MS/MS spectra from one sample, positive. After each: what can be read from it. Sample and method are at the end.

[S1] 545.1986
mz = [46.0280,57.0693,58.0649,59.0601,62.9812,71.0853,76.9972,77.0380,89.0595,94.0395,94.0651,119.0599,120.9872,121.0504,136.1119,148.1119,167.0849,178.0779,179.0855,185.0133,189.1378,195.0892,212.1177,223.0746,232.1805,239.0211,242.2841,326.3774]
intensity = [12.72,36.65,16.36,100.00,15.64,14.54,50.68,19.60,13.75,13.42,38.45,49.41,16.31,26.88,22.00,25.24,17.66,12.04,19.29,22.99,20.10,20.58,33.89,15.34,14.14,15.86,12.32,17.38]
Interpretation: Fragments with one fitting formula: 148.1119 C10H14N+, 136.1119 C9H14N+, 94.0651 C6H8N+, 89.0595 C4H9O2+, 71.0853 C5H11+, 59.0601 C2H7N2+, 58.0649 C3H8N+. RT = 1270 s

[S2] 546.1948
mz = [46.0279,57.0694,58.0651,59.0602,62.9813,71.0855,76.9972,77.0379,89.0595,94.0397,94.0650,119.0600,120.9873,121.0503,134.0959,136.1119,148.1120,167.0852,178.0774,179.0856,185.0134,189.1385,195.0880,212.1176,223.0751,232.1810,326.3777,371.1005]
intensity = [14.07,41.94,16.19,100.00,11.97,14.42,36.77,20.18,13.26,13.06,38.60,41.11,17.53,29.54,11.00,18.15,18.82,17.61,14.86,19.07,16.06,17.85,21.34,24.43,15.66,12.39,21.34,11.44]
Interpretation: Fragments with one fitting formula: 148.1120 C10H14N+, 136.1119 C9H14N+, 94.0650 C6H8N+, 94.0397 C4H4N3+, 89.0595 C4H9O2+, 71.0855 C5H11+, 59.0602 C2H7N2+, 58.0651 C3H8N+. RT = 1267 s

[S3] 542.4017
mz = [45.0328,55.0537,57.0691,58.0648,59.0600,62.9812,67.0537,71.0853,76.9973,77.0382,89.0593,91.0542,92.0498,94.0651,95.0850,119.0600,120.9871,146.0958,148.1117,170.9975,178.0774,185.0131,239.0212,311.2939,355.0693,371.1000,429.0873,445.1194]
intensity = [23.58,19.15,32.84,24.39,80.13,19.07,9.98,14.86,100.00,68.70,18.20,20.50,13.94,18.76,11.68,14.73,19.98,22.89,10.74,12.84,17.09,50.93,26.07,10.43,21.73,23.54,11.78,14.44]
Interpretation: Fragments with one fitting formula: 94.0651 C6H8N+, 92.0498 C6H6N+, 91.0542 C7H7+, 77.0382 C6H5+, 71.0853 C5H11+, 59.0600 C2H7N2+, 58.0648 C3H8N+. Often a marker: 91.0542 (benzyl or tropylium); isomers are possible. RT = 1271 s

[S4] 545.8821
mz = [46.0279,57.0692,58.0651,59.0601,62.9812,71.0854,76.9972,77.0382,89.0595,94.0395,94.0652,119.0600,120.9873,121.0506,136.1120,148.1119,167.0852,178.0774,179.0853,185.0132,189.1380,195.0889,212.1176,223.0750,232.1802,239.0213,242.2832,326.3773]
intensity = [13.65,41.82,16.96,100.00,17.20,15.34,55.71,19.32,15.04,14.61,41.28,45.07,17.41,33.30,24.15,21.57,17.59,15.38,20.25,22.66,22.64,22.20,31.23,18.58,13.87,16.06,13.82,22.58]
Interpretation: Fragments with one fitting formula: 148.1119 C10H14N+, 136.1120 C9H14N+, 94.0652 C6H8N+, 89.0595 C4H9O2+, 77.0382 C6H5+, 71.0854 C5H11+, 59.0601 C2H7N2+, 58.0651 C3H8N+. Often a marker: 89.0595 (polyethylene glycol unit); isomers are possible. RT = 1269 s

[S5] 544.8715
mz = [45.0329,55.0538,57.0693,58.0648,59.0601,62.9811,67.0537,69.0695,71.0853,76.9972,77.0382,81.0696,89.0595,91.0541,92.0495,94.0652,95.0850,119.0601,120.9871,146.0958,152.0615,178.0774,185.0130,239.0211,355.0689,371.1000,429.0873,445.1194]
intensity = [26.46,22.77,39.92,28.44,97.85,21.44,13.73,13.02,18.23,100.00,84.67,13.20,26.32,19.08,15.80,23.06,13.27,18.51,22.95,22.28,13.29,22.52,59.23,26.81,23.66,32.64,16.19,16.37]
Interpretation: Fragments with one fitting formula: 119.0601 C7H7N2+, 94.0652 C6H8N+, 92.0495 C6H6N+, 91.0541 C7H7+, 89.0595 C4H9O2+, 81.0696 C6H9+, 77.0382 C6H5+, 71.0853 C5H11+, 69.0695 C5H9+, 59.0601 C2H7N2+, 58.0648 C3H8N+. Often a marker: 91.0541 (benzyl or tropylium), 89.0595 (polyethylene glycol unit); isomers are possible. RT = 1270 s

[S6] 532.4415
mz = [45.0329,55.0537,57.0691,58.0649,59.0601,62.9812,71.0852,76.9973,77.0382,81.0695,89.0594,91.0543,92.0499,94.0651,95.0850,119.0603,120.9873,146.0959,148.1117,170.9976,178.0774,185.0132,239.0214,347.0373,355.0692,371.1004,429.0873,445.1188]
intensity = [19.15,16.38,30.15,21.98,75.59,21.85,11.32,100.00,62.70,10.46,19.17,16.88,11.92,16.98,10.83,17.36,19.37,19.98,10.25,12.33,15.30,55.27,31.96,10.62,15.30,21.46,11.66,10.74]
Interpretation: Fragments with one fitting formula: 148.1117 C10H14N+, 119.0603 C7H7N2+, 94.0651 C6H8N+, 92.0499 C6H6N+, 91.0543 C7H7+, 89.0594 C4H9O2+, 77.0382 C6H5+, 71.0852 C5H11+, 59.0601 C2H7N2+, 58.0649 C3H8N+. Often a marker: 91.0543 (benzyl or tropylium), 89.0594 (polyethylene glycol unit); isomers are possible. RT = 1273 s

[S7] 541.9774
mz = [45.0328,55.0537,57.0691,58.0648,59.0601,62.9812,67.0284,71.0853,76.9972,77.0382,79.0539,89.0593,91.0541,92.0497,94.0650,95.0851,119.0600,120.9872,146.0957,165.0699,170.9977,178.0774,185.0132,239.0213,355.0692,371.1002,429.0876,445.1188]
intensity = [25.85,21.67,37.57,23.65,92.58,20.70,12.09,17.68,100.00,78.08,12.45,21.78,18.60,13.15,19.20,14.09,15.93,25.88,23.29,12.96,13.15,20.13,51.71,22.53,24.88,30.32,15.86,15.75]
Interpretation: Fragments with one fitting formula: 119.0600 C7H7N2+, 94.0650 C6H8N+, 92.0497 C6H6N+, 91.0541 C7H7+, 79.0539 C6H7+, 77.0382 C6H5+, 71.0853 C5H11+, 59.0601 C2H7N2+, 58.0648 C3H8N+. Often a marker: 91.0541 (benzyl or tropylium); isomers are possible. RT = 1270 s

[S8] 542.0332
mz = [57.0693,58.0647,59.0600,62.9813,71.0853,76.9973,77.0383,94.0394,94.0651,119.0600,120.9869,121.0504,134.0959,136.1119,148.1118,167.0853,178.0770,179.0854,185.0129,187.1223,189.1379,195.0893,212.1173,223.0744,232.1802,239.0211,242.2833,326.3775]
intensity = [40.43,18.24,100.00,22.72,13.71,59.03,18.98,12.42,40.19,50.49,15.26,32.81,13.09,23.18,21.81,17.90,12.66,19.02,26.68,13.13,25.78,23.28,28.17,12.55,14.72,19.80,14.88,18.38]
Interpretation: Fragments with one fitting formula: 148.1118 C10H14N+, 136.1119 C9H14N+, 119.0600 C7H7N2+, 94.0651 C6H8N+, 77.0383 C6H5+, 71.0853 C5H11+, 59.0600 C2H7N2+. RT = 1271 s

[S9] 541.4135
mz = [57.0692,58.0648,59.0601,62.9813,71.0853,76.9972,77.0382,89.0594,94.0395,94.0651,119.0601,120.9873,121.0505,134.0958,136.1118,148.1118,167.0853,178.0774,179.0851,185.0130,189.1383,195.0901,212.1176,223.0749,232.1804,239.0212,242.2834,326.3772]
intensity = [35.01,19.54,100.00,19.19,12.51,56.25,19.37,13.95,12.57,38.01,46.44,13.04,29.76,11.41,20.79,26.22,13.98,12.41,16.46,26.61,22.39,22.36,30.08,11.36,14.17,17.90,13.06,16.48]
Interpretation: Fragments with one fitting formula: 148.1118 C10H14N+, 136.1118 C9H14N+, 119.0601 C7H7N2+, 94.0651 C6H8N+, 89.0594 C4H9O2+, 77.0382 C6H5+, 71.0853 C5H11+, 59.0601 C2H7N2+, 58.0648 C3H8N+. RT = 1272 s

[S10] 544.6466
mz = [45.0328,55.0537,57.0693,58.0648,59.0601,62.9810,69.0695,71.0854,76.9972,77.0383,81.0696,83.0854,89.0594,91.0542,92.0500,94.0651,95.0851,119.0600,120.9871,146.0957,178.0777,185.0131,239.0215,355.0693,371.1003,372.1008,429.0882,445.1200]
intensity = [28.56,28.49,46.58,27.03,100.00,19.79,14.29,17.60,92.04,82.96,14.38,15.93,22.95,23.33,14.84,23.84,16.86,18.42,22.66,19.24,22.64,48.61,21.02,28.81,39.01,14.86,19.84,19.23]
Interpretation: Fragments with one fitting formula: 119.0600 C7H7N2+, 94.0651 C6H8N+, 92.0500 C6H6N+, 91.0542 C7H7+, 89.0594 C4H9O2+, 83.0854 C6H11+, 81.0696 C6H9+, 77.0383 C6H5+, 71.0854 C5H11+, 69.0695 C5H9+, 59.0601 C2H7N2+, 58.0648 C3H8N+. Often a marker: 91.0542 (benzyl or tropylium), 89.0594 (polyethylene glycol unit); isomers are possible. RT = 1267 s

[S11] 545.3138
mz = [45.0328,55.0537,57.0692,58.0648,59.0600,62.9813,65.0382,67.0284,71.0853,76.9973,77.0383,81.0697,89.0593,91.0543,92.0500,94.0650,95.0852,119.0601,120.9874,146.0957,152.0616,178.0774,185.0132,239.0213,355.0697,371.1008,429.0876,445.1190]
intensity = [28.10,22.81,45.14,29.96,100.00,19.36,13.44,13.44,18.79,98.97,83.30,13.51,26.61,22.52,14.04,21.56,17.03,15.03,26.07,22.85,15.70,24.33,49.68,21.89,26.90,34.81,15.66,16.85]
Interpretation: Fragments with one fitting formula: 119.0601 C7H7N2+, 95.0852 C7H11+, 94.0650 C6H8N+, 91.0543 C7H7+, 89.0593 C4H9O2+, 81.0697 C6H9+, 77.0383 C6H5+, 71.0853 C5H11+, 65.0382 C5H5+, 59.0600 C2H7N2+, 58.0648 C3H8N+. Often a marker: 91.0543 (benzyl or tropylium), 89.0593 (polyethylene glycol unit); isomers are possible. RT = 1269 s

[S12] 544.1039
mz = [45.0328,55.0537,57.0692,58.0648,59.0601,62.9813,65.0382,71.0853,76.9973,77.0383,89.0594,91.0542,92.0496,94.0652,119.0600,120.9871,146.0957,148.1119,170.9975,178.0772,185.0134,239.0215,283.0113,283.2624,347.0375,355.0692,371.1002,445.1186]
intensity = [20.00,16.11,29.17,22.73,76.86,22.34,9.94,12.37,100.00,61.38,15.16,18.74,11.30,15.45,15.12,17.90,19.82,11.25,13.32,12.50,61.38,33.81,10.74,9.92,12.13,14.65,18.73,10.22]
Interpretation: Fragments with one fitting formula: 148.1119 C10H14N+, 94.0652 C6H8N+, 92.0496 C6H6N+, 91.0542 C7H7+, 89.0594 C4H9O2+, 77.0383 C6H5+, 71.0853 C5H11+, 65.0382 C5H5+, 59.0601 C2H7N2+, 58.0648 C3H8N+. Often a marker: 91.0542 (benzyl or tropylium), 89.0594 (polyethylene glycol unit); isomers are possible. RT = 1273 s

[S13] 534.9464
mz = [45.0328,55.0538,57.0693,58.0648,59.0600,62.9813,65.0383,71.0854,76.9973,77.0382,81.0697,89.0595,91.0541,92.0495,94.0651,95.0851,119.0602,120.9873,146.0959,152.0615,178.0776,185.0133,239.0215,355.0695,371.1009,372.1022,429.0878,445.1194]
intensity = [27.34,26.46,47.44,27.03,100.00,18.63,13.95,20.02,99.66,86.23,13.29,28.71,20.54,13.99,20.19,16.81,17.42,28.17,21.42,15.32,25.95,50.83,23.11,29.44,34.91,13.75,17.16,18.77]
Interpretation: Fragments with one fitting formula: 119.0602 C7H7N2+, 94.0651 C6H8N+, 92.0495 C6H6N+, 91.0541 C7H7+, 89.0595 C4H9O2+, 81.0697 C6H9+, 77.0382 C6H5+, 71.0854 C5H11+, 65.0383 C5H5+, 59.0600 C2H7N2+, 58.0648 C3H8N+. Often a marker: 91.0541 (benzyl or tropylium), 89.0595 (polyethylene glycol unit); isomers are possible. RT = 1268 s

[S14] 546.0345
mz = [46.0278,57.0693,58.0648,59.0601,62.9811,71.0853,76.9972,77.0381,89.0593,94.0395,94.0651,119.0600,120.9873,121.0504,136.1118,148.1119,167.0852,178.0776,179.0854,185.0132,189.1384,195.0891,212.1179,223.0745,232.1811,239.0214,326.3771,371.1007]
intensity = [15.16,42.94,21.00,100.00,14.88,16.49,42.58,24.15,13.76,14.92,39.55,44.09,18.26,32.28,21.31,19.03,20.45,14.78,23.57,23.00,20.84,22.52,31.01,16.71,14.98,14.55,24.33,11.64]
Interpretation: Fragments with one fitting formula: 148.1119 C10H14N+, 136.1118 C9H14N+, 119.0600 C7H7N2+, 94.0651 C6H8N+, 89.0593 C4H9O2+, 71.0853 C5H11+, 59.0601 C2H7N2+, 58.0648 C3H8N+. RT = 1268 s

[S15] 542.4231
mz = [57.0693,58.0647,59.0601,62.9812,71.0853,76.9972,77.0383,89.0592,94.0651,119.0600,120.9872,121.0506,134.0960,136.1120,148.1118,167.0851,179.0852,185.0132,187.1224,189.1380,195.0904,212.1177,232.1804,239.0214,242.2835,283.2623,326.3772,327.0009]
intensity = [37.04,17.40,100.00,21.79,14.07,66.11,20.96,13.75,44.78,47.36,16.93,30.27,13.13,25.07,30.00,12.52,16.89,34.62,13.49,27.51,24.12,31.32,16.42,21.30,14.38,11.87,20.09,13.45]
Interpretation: Fragments with one fitting formula: 148.1118 C10H14N+, 136.1120 C9H14N+, 119.0600 C7H7N2+, 94.0651 C6H8N+, 77.0383 C6H5+, 71.0853 C5H11+, 59.0601 C2H7N2+, 58.0647 C3H8N+. RT = 1272 s

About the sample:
Species named by the depositors: Water
Sample: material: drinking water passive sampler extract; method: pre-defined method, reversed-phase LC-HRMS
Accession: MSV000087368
